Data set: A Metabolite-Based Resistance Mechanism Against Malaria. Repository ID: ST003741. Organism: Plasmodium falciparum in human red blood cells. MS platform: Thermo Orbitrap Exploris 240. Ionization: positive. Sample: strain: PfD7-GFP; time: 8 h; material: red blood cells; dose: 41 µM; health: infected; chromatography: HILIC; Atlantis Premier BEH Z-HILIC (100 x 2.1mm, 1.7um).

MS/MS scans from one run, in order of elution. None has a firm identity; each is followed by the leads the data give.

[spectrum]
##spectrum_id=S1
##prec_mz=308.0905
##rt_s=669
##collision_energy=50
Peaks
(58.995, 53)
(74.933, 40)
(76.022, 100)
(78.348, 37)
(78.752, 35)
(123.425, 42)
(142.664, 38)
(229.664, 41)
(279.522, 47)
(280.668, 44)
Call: Peaks explained: 76.022 C2H6NS+, 58.995 C2H3S+. Ion formula probably C10H18N3O6S+. Some main peaks are unassigned, so the spectrum may be mixed.

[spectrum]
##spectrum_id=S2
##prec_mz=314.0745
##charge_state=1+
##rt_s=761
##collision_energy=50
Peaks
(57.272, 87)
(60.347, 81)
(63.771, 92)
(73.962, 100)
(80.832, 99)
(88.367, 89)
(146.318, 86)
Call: Composition C10H17KN3O6+; not identified further. This ion alone may not settle the call. Some main peaks are unassigned, so the spectrum may be mixed.

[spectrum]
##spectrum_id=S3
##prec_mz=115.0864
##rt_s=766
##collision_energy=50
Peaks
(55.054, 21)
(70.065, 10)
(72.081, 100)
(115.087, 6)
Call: Neutral losses: HNCO to 72.081. Ion C5H11N2O+, likely [M+H]+ of C5H10N2O; structure open. The spectrum may be mixed.

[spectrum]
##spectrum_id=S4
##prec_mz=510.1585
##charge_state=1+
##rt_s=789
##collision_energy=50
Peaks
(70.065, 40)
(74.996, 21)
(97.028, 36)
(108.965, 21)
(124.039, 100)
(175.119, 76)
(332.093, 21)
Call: Fragments with one fitting formula: 124.039 C6H6NO2+, 97.028 C5H5O2+, 70.065 C4H8N+.

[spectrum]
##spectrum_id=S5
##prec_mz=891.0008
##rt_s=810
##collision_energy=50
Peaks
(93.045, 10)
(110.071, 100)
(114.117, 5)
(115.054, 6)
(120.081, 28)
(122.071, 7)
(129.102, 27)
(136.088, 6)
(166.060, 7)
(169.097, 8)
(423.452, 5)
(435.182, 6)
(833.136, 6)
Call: Fragments with one fitting formula: 129.102 C6H13N2O+, 120.081 C8H10N+, 110.071 C5H8N3+. The spectrum may be mixed.

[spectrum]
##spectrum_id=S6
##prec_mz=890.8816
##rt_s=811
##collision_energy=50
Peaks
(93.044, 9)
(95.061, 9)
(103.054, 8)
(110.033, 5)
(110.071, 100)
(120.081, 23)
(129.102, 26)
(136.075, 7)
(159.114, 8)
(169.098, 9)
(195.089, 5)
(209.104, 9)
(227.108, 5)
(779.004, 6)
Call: Fragments with one fitting formula: 129.102 C6H13N2O+, 120.081 C8H10N+, 110.071 C5H8N3+. The spectrum may be mixed.

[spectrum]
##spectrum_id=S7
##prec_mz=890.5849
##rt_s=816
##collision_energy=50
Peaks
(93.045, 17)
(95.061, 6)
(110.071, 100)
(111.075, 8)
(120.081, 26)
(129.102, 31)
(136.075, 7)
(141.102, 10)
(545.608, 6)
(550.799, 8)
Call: Fragments with one fitting formula: 129.102 C6H13N2O+, 120.081 C8H10N+, 110.071 C5H8N3+. The spectrum may be mixed.

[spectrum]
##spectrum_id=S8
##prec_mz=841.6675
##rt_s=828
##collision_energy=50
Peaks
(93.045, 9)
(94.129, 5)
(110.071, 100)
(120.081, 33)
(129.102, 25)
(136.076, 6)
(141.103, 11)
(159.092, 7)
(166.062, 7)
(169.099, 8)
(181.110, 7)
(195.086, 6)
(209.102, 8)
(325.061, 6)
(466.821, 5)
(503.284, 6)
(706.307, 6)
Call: Fragments with one fitting formula: 129.102 C6H13N2O+, 120.081 C8H10N+, 110.071 C5H8N3+.

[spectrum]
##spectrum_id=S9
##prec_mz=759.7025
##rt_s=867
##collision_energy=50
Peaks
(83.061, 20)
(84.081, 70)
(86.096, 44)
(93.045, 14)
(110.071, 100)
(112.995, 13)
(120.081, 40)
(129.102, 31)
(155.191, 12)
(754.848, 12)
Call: Fragments with one fitting formula: 110.071 C5H8N3+, 86.096 C5H12N+, 84.081 C5H10N+. The spectrum may be mixed.

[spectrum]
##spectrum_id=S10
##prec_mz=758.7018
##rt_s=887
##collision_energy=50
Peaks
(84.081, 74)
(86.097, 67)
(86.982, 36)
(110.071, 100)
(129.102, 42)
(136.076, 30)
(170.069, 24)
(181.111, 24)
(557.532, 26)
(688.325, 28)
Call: Fragments with one fitting formula: 110.071 C5H8N3+, 86.097 C5H12N+, 84.081 C5H10N+.

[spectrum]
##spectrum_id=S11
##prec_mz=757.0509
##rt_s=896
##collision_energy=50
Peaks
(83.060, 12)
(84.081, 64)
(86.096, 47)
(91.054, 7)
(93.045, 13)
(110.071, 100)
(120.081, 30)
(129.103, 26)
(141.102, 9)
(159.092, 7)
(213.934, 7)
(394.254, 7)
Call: Fragments with one fitting formula: 110.071 C5H8N3+, 86.096 C5H12N+, 84.081 C5H10N+. The spectrum may be mixed.

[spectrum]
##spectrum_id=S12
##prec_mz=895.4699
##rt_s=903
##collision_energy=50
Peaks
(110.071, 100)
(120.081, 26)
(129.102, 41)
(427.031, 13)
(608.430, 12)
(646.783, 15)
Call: Fragments with one fitting formula: 129.102 C6H13N2O+, 120.081 C8H10N+, 110.071 C5H8N3+. The spectrum may be mixed.

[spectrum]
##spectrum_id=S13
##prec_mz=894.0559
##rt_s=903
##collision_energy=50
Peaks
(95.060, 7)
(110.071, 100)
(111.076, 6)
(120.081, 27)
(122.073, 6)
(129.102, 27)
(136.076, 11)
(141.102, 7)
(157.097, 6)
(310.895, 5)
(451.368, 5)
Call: Fragments with one fitting formula: 129.102 C6H13N2O+, 120.081 C8H10N+, 110.071 C5H8N3+. The spectrum may be mixed.

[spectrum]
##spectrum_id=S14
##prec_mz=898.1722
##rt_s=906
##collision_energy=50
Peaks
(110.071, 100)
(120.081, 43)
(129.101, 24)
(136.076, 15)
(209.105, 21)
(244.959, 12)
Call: Fragments with one fitting formula: 136.076 C8H10NO+, 120.081 C8H10N+, 110.071 C5H8N3+. The spectrum may be mixed.

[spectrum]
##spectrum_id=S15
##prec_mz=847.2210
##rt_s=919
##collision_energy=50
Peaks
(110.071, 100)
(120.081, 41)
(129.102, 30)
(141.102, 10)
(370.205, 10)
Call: Fragments with one fitting formula: 129.102 C6H13N2O+, 120.081 C8H10N+, 110.071 C5H8N3+.

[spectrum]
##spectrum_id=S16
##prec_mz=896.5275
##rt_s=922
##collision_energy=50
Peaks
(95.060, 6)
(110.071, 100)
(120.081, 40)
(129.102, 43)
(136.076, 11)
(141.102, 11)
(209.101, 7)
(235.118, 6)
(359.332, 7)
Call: Fragments with one fitting formula: 129.102 C6H13N2O+, 120.081 C8H10N+, 110.071 C5H8N3+. The spectrum may be mixed.

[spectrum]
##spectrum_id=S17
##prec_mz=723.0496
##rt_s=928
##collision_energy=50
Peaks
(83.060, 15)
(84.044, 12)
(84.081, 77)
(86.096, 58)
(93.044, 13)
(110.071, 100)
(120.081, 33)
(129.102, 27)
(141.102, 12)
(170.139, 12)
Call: Fragments with one fitting formula: 110.071 C5H8N3+, 86.096 C5H12N+, 84.081 C5H10N+.

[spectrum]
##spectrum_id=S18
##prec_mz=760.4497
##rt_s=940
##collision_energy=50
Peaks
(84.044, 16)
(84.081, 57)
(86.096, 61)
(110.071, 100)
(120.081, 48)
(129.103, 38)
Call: Fragments with one fitting formula: 110.071 C5H8N3+, 86.096 C5H12N+, 84.081 C5H10N+. The spectrum may be mixed.

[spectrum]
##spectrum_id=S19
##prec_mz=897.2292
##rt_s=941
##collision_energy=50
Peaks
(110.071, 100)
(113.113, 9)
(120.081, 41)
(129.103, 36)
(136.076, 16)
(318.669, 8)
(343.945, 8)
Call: Fragments with one fitting formula: 136.076 C8H10NO+, 120.081 C8H10N+, 110.071 C5H8N3+. The spectrum may be mixed.
